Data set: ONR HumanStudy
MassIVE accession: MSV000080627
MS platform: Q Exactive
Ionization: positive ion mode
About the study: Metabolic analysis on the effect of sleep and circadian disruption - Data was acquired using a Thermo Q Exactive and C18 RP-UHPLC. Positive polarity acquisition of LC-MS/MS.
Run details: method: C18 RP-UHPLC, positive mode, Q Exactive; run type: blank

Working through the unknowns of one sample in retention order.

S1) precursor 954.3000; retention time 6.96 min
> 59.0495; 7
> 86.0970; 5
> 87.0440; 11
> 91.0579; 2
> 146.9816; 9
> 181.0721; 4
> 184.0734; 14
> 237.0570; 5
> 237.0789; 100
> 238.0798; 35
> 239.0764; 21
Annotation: No annotation.

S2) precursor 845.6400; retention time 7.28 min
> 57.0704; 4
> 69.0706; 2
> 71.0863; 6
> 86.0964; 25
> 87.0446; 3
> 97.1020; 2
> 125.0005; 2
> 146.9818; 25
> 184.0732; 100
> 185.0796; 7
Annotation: Not annotated.

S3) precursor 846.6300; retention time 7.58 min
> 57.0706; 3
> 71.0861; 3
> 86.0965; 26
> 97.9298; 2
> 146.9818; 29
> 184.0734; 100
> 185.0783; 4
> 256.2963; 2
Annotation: Best ion formula, uncertain: C48H90NNaO7P+. Another ion of the same compound would help confirm this.
Fragment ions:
  86.0965 C5H12N+
  146.9818 C2H5NaO4P+

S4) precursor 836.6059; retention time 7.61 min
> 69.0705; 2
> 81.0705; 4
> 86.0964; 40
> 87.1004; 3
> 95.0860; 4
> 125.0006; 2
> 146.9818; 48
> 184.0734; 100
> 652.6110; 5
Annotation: Likely the lipid PC 40:6 (C48H84NO8P, [M+H]+). What was isolated is the M+2 isotope of that ion.

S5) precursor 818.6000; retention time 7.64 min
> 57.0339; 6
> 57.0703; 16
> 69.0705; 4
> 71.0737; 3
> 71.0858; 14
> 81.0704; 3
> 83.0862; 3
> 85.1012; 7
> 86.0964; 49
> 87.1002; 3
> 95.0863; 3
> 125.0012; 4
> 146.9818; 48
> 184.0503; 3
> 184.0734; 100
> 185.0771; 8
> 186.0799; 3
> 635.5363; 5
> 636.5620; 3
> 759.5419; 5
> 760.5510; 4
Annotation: No confident match or formula.
